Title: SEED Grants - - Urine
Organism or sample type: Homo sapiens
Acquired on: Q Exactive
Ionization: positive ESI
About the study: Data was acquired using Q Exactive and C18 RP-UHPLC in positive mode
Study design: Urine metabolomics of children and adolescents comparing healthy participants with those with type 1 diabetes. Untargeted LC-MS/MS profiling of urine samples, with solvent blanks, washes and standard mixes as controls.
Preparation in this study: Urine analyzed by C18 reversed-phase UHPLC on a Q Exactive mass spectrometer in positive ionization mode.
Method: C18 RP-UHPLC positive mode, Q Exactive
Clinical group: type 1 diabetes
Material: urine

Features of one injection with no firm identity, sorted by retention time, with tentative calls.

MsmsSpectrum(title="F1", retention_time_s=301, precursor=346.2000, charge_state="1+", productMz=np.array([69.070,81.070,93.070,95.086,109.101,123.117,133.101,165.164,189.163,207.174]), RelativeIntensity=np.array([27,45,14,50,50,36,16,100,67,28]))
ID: Tentative formulas, best first: C20H28NO4+ (97% of fragment height). Under C20H28NO4+: peaks explained: 189.163 C14H21+, 165.164 C12H21+, 109.101 C8H13+, 95.086 C7H11+.

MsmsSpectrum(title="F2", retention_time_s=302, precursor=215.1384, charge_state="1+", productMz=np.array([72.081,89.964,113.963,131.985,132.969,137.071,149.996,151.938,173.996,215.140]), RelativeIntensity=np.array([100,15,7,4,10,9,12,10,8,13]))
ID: Assigned ions: 137.071 C7H9N2O+, 72.081 C4H10N+. Best ion formula, uncertain: C10H19N2O3+. Confidence 0.78.

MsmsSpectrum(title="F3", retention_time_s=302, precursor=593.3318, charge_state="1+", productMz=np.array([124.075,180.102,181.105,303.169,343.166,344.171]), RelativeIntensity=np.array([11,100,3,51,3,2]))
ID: Fragments: 303.169 C17H23N2O3+, 180.102 C10H14NO2+, 124.075 C7H10NO+. [M+H]+ of C33H44N4O6; best candidate, uncertain: Urobilinogen, CCC1=C(C)C(Cc2[nH]c(Cc3[nH]c(CC4NC(=O)C(C)=C4CC)c(C)c3CCC(=O)O)c(CCC(=O)O)c2C)NC1=O. Likely class: Tetrapyrroles and derivatives. Confidence 0.69.
Ranked candidates for C33H44N4O6 [M+H]+: Urobilinogen, CCC1=C(C)C(Cc2[nH]c(Cc3[nH]c(CC4NC(=O)C(C)=C4CC)c(C)c3CCC(=O)O)c(CCC(=O)O)c2C)NC1=O: 0.69; CCC1=C(C)C(Cc2[nH]c(Cc3[nH]c(CC4NC(=O)C(CC)=C4C)c(C)c3CCC(=O)O)c(CCC(=O)O)c2C)NC1=O: 0.06; other: 0.25

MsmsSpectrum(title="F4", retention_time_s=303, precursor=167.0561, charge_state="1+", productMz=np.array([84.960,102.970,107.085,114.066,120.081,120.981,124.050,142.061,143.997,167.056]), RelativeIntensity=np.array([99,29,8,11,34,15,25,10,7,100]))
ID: Likely formula C6H6N4O2 ([M+H]+, ion C6H7N4O2+). Some main peaks are unassigned, so the spectrum may be mixed.

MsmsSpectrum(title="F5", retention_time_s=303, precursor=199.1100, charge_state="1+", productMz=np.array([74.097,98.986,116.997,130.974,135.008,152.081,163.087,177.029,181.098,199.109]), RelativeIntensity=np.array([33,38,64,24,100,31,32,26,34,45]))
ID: Low-mass fragments fit 74.097 C4H12N+.

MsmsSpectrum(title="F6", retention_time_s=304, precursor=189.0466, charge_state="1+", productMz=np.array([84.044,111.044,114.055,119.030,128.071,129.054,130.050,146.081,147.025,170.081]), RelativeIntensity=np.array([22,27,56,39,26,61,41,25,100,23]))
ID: Low-mass fragments fit 130.050 C5H8NO3+, 129.054 C6H9O3+, 114.055 C5H8NO2+.

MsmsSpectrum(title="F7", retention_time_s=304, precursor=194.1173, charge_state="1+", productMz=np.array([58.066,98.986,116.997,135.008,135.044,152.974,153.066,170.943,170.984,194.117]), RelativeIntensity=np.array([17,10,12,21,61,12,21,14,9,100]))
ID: Peaks explained: 135.044 C8H7O2+, 58.066 C3H8N+. Composition C11H16NO2+; not identified further.

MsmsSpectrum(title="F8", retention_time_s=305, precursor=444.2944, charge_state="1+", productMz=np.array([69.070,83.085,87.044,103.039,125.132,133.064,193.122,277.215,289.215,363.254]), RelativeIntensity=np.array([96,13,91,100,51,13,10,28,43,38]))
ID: Fragments: 103.039 C4H7O3+, 69.070 C5H9+. Best ion formula, uncertain: C23H42NO7+. Confidence 0.76.

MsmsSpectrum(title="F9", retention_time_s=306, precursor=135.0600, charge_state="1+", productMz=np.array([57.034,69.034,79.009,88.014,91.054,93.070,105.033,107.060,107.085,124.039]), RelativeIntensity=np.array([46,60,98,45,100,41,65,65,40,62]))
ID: Low-mass fragments fit 57.034 C3H5O+.

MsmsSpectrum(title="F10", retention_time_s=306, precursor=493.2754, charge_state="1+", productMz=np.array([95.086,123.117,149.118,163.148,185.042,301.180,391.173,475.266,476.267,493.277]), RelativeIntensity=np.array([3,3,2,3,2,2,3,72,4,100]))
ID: Best ion formula, uncertain: C25H42NaO8+. This ion alone may not settle the call. Confidence 0.73.

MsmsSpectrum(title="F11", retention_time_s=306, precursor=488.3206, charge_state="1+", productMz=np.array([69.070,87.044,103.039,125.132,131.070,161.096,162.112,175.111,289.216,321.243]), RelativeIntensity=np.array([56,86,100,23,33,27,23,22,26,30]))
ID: Peaks explained: 103.039 C4H7O3+, 87.044 C4H7O2+. Best ion formula, uncertain: C25H46NO8+. Confidence 0.78.

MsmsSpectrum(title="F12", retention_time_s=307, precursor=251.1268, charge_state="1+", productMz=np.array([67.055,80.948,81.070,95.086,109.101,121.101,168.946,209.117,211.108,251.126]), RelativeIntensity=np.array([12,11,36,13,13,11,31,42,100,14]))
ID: Best ion formula, uncertain: C14H19O4+. A better scan would help confirm this.

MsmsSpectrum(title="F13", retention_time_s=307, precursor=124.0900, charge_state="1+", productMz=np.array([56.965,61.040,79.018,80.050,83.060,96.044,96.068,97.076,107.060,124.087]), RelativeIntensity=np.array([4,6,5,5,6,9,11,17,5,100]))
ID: Unknown.

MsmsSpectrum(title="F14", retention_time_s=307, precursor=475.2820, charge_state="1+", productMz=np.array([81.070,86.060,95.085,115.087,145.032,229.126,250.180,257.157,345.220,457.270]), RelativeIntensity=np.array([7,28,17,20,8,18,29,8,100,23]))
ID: Fragments: 345.220 C17H33N2O3S+, 250.180 C15H24NO2+, 229.126 C12H21O2S+, 115.087 C5H11N2O+, 95.085 C7H11+, 86.060 C4H8NO+. Likely formula C23H42N2O6S ([M+H]+, ion C23H43N2O6S+). Confidence 0.84.

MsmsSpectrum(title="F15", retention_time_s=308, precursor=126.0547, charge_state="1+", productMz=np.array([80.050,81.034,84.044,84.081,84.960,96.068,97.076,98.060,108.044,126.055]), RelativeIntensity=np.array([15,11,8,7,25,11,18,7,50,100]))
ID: Fragments: 108.044 C6H6NO+, 98.060 C5H8NO+, 84.044 C4H6NO+, 81.034 C5H5O+, 80.050 C5H6N+. Likely formula C6H7NO2 ([M+H]+, ion C6H8NO2+). Confidence 0.87.
